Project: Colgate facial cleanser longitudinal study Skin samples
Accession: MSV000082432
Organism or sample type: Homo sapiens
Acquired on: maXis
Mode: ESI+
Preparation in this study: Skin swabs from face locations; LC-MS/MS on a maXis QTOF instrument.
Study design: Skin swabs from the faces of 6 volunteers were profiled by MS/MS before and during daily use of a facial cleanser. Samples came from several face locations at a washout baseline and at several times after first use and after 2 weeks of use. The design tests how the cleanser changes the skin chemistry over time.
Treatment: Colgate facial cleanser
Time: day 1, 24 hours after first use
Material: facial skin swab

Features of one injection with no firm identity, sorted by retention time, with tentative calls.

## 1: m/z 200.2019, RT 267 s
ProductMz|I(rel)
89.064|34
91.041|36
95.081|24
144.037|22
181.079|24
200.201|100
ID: Tentative composition C12H26NO+. This scan alone may not settle the call.

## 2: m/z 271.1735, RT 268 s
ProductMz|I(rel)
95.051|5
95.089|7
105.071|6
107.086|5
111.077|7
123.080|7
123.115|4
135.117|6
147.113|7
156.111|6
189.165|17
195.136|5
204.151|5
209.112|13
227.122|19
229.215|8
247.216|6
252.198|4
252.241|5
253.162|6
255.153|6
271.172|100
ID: Low-mass fragments fit 147.113 C6H15N2O2+, 135.117 C10H15+, 107.086 C8H11+. No confident formula. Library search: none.

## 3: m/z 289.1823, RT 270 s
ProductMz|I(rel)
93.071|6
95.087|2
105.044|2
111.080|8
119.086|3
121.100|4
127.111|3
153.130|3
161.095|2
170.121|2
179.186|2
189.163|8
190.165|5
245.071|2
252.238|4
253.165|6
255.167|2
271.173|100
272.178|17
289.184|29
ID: Tentative composition C15H29O3S+. This scan alone may not settle the call.
Possible structures for C15H28O3S [M+H]+ (probability): CCCCCCCC1(O)CC2CCCC(C1)S2(=O)=O, p=13%; CCCCCCCCC1(O)CC2CCC(C1)S2(=O)=O, p=10%; CC(C)CSCC(O)C1CCOC2(CCOCC2)C1, p=3%; not listed, p=74%
Peak assignments: 289.184 C15H29O3S+ (precursor); 271.173 C15H27O2S+ (H2O lost); 253.165 C15H25OS+ (2 H2O lost); 189.163 C14H21+; 111.080 C7H11O+; 93.071 C7H9+

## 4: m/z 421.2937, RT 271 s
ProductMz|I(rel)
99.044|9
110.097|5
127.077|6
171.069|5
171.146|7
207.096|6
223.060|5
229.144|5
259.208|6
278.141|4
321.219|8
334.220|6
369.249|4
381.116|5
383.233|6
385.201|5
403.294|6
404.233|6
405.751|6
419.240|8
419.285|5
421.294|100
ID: Low-mass fragments fit 127.077 C7H11O2+, 110.097 C7H12N+. No confident formula. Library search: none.

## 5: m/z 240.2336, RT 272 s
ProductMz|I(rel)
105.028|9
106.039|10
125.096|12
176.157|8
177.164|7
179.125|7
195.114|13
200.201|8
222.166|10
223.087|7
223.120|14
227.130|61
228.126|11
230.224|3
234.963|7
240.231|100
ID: Tentative composition C15H30NO+. This scan alone may not settle the call.

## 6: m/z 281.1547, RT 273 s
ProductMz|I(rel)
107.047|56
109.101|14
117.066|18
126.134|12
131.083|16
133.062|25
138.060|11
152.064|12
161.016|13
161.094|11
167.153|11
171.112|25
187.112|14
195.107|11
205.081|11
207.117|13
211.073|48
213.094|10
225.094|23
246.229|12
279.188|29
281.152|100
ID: Tentative composition C19H21O2+. This scan alone may not settle the call. Some main peaks are unassigned, so the spectrum may be mixed.

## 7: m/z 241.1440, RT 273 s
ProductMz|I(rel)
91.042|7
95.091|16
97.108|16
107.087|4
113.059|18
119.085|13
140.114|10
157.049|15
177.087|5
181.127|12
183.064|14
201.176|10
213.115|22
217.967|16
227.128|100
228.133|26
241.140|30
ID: Tentative composition C13H21O4+. This scan alone may not settle the call.
Peak assignments: 227.128 C12H19O4+ (CH2 lost); 157.049 C7H9O4+ (C6H12 lost); 119.085 C9H11+; 113.059 C6H9O2+

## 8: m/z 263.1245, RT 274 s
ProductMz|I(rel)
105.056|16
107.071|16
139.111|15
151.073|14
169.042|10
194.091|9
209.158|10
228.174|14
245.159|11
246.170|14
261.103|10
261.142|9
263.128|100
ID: Tentative composition C13H20NaO4+. This scan alone may not settle the call.

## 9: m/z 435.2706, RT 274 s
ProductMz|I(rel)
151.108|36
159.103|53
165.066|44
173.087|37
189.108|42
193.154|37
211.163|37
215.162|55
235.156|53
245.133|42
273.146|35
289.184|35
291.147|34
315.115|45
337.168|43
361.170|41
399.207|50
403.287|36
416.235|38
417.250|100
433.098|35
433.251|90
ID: Tentative composition C25H39O6+. This scan alone may not settle the call.

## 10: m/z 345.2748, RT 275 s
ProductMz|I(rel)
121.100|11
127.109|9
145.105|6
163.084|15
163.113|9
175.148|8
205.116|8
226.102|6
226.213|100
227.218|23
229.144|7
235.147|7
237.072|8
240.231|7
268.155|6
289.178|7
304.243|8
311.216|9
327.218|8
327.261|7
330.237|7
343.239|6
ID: Tentative composition C18H37N2O4+.

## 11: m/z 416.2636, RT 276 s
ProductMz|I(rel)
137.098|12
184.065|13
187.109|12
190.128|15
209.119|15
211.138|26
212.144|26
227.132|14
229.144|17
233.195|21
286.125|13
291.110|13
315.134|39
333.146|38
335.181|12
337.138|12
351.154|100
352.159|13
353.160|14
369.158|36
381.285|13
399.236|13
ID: Tentative composition C21H38NO7+. Some main peaks are unassigned, so the spectrum may be mixed.

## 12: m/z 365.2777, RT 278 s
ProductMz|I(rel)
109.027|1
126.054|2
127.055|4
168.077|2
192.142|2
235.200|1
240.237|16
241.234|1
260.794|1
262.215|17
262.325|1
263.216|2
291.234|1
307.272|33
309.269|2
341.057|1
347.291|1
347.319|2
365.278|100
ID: [M+Na]+ of C19H38N2O3; probably Lauramidopropyl betaine, CCCCCCCCCCCC(=O)NCCC[N+](C)(C)CC(=O)[O-] or a near isomer. Class: Carboxylic acids and derivatives.
Possible structures for C19H38N2O3 [M+Na]+ (probability): Lauramidopropyl betaine, CCCCCCCCCCCC(=O)NCCC[N+](C)(C)CC(=O)[O-], p=90%; not listed, p=10%
Peak assignments: 365.278 C19H38N2NaO3+ (precursor); 307.272 C17H36N2NaO+ (C2H2O2 lost); 127.055 C10H7+; 126.054 C4H9NNaO2+

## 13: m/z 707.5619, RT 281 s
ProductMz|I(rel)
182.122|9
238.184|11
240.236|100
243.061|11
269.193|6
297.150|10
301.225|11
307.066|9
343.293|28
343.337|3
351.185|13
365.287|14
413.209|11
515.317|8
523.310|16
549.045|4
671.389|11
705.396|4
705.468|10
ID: Composition C38H76N4NaO6+; not identified further. Another ion of the same compound would help confirm this. Some main peaks are unassigned, so the spectrum may be mixed.

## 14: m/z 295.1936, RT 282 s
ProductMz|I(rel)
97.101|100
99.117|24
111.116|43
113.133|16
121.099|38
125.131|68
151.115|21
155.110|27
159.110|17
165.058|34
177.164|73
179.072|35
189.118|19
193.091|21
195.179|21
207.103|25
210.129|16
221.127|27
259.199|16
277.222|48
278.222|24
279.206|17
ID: Tentative composition C14H31O4S+.

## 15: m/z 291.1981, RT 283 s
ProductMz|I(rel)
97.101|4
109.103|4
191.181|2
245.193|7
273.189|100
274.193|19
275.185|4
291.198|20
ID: C15H31O3S+; most likely C15H30O3S as [M+H]+. No structure assigned.
Peak assignments: 291.198 C15H31O3S+ (precursor); 273.189 C15H29O2S+ (H2O lost); 245.193 C14H29OS+ (CH2O2 lost)

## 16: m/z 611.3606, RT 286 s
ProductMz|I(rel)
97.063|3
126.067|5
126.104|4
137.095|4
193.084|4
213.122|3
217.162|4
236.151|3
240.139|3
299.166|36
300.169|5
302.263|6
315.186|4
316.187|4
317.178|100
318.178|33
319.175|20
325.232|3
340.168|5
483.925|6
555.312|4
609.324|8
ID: Tentative composition C28H60NaO8S2+.
Peak assignments: 217.162 C12H25OS+

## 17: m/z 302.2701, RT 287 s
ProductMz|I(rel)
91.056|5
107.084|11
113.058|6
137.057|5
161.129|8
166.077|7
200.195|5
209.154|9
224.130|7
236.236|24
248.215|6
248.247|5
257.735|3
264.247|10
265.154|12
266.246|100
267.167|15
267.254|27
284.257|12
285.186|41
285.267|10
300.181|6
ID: Tentative composition C17H36NO3+. This scan alone may not settle the call.

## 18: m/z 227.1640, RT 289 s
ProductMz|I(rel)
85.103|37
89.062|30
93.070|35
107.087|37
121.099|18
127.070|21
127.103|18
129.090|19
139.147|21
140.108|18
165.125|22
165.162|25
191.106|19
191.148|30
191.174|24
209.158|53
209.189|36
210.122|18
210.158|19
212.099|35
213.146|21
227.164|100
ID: C13H23O3+; most likely C13H22O3 as [M+H]+. No structure assigned. Some main peaks are unassigned, so the spectrum may be mixed.

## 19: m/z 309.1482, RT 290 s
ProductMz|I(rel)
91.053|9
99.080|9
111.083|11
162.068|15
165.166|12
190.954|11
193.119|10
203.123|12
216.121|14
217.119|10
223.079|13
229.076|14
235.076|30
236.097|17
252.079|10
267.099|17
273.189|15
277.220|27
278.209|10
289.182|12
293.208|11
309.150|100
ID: Tentative composition C20H21O3+. Some main peaks are unassigned, so the spectrum may be mixed.

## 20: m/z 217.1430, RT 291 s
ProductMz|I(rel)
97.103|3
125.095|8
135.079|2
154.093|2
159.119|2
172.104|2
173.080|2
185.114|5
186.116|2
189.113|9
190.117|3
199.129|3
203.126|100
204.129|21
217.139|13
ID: Composition C11H21O4+; not identified further. This scan alone may not settle the call.

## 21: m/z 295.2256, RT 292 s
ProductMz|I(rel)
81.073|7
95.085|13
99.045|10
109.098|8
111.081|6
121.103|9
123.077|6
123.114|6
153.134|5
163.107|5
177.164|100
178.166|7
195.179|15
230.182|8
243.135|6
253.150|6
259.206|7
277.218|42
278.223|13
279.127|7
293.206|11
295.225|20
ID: C18H31O3+; most likely C18H30O3 as [M+H]+. No structure assigned.
Peak assignments: 295.225 C18H31O3+ (precursor); 277.218 C18H29O2+ (H2O lost); 259.206 C18H27O+ (2 H2O lost); 177.164 C13H21+; 111.081 C7H11O+; 99.045 C5H7O2+; 95.085 C7H11+

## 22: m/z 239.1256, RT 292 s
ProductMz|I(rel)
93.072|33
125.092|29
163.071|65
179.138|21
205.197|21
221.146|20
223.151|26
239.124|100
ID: Tentative composition C11H20NaO4+. This scan alone may not settle the call.
